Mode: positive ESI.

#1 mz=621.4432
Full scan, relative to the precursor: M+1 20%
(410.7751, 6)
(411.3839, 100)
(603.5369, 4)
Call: Ion formula probably C39H59N2O4+. What was isolated is the M+2 isotope of that ion. Estimated probability 0.67. RT 100.4 min. Collision energy 35.

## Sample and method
Listed for the study as a whole: Petroselinum crispum, blank sample
Acquired on: LTQ-FT (Thermo Fisher Scientific)
This injection: organism: Petroselinum crispum; cultivar: Paramount; treatment: cultivation shelf grown, 15N labeled
Dataset: LC-MS analysis of parsley
